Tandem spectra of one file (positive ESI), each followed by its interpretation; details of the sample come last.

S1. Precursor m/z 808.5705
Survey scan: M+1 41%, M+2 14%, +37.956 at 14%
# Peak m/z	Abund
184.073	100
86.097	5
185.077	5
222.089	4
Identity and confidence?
[M+H]+ of C42H82NO11P; a weak lead is CCCCCCCCCCCCCCCC(=O)OCC(COP(=O)([O-])OCC[N+](C)(C)C)OC(=O)CCCCCCCC1OOC(CCCCCCCC)O1 or something close to it. Class: Glycerophospholipids. Confidence 0.52. Retention 451 s. Energy setting: 25.
Peak formulas, by exact mass: m/z 222.089 C8H17NO4P+; m/z 184.073 C5H15NO4P+; m/z 86.097 C5H12N+

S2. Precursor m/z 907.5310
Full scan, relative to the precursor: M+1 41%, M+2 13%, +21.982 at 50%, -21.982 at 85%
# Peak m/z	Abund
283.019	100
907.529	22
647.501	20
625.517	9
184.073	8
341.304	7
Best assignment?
Ion formula C47H81NaO13P+; adduct and structure open. Retention 452 s. Energy setting: 25.

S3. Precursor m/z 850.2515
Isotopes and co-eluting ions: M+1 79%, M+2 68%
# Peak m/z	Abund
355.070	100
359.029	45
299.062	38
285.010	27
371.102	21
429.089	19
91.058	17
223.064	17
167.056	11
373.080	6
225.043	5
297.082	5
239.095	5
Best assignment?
Reads as siloxane background ion. Confidence 0.95. Retention 453 s. Energy setting: 25.

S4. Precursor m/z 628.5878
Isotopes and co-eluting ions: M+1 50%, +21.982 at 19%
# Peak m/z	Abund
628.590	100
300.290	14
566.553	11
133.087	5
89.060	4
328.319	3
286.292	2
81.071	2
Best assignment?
Ion formula probably C38H78NO5+. Confidence 0.73. Retention 455 s. Energy setting: 25.
Peak formulas, by exact mass: m/z 628.590 C38H78NO5+ (precursor); m/z 566.553 C36H72NO3+ (loss of C2H6O2); m/z 81.071 C6H9+

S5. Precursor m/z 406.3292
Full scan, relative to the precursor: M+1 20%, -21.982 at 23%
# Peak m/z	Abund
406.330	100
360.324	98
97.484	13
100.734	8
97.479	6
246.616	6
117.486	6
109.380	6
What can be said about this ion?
Ion formula probably C23H45NNaO3+. A better scan would help confirm this. Retention 456 s. Energy setting: 25.

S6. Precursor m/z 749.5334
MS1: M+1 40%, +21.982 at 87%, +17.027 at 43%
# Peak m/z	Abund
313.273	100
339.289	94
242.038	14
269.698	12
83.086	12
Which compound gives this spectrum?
Ion formula probably C40H78O10P+. A better scan would help confirm this. Retention 458 s. Energy setting: 25.

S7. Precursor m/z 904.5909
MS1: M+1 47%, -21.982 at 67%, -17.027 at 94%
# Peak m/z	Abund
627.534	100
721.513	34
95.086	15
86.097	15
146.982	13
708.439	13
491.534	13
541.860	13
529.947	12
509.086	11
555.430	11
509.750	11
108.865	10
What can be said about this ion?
Ion formula probably C47H87NO13P+. Retention 460 s. Energy setting: 25.

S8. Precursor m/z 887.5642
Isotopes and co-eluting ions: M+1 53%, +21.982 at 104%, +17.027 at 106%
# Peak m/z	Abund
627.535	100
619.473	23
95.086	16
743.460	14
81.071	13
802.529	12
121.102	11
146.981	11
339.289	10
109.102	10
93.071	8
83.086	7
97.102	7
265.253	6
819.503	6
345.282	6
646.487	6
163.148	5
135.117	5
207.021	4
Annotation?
Ion C47H84O13P+, likely [M+H]+ of C47H83O13P; structure open. Class: Glycerophospholipids. Confidence 0.76. Retention 460 s. Energy setting: 25.
Peak formulas, by exact mass: m/z 819.503 C42H76O13P+ (loss of C5H8); m/z 627.535 C41H71O4+; m/z 619.473 C34H68O7P+; m/z 265.253 C18H33O+; m/z 207.021 C10H8O3P+; m/z 163.148 C12H19+; m/z 135.117 C10H15+; m/z 121.102 C9H13+; m/z 109.102 C8H13+; m/z 97.102 C7H13+; m/z 95.086 C7H11+; m/z 93.071 C7H9+; m/z 83.086 C6H11+; m/z 81.071 C6H9+

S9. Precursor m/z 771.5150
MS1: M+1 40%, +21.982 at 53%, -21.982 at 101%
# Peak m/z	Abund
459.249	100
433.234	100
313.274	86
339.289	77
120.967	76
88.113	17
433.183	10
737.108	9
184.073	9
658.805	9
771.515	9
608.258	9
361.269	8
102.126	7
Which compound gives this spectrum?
Ion formula probably C40H77NaO10P+. Retention 460 s. Energy setting: 25.
Peak formulas, by exact mass: m/z 771.515 C40H77NaO10P+ (precursor); m/z 459.249 C21H41NaO7P+; m/z 433.234 C19H39NaO7P+; m/z 339.289 C19H40NaO3+

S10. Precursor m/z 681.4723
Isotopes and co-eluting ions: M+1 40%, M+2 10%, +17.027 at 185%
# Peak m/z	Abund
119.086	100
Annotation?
Ion formula probably C42H65O7+. This ion alone may not settle the call. Confidence 0.71. Retention 461 s. Energy setting: 25.
Peak formulas, by exact mass: m/z 119.086 C9H11+

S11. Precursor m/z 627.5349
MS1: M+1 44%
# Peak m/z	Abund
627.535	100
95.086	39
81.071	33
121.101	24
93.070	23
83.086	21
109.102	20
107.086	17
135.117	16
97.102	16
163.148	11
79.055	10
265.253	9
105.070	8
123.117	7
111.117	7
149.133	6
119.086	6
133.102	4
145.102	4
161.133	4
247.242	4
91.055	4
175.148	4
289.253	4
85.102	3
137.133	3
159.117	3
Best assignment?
Ion formula probably C41H71O4+. Class: Glycerolipids. Confidence 0.87. Retention 461 s. Energy setting: 25.
Peak formulas, by exact mass: m/z 627.535 C41H71O4+ (precursor); m/z 289.253 C20H33O+; m/z 265.253 C18H33O+; m/z 247.242 C18H31+; m/z 175.148 C13H19+; m/z 161.133 C12H17+; m/z 159.117 C12H15+; m/z 149.133 C11H17+; m/z 145.102 C11H13+; m/z 137.133 C10H17+; m/z 135.117 C10H15+; m/z 133.102 C10H13+; m/z 123.117 C9H15+; m/z 121.101 C9H13+; m/z 119.086 C9H11+; m/z 111.117 C8H15+; m/z 109.102 C8H13+; m/z 107.086 C8H11+; m/z 105.070 C8H9+; m/z 97.102 C7H13+; m/z 95.086 C7H11+; m/z 93.070 C7H9+; m/z 91.055 C7H7+; m/z 85.102 C6H13+; m/z 83.086 C6H11+; m/z 81.071 C6H9+; m/z 79.055 C6H7+

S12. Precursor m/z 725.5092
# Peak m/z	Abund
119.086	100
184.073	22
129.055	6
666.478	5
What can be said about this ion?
Small ions: 129.055 C6H9O3+, 119.086 C9H11+. Retention 462 s. Energy setting: 25.

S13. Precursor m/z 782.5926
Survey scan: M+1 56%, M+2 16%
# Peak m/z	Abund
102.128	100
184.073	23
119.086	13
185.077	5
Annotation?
Small ions: 119.086 C9H11+, 102.128 C6H16N+. Retention 464 s. Energy setting: 25.

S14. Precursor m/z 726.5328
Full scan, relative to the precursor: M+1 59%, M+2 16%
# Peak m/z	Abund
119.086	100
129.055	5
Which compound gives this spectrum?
Ranked ion formulas (unconfirmed): C44H72NO7+ 0.22. Small ions: 119.086 C9H11+. Retention 464 s. Energy setting: 25.

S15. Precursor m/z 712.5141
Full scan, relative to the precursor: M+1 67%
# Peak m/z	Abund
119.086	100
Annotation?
Ranked ion formulas (unconfirmed): C43H70NO7+ 0.86. The first would be C43H69NO7 as [M+H]+. Small ions: 119.086 C9H11+. Retention 465 s. Energy setting: 25.

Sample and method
Instrument: Thermo Q Exactive Orbitrap
Method: positive ion mode
Run type: pooled QC
This injection: material: Renal cancer cells (RCC4); chromatography: Reversed phase; ACQUITY UPLC CSH C18 (150 x 2.1mm,1.7um)
Title: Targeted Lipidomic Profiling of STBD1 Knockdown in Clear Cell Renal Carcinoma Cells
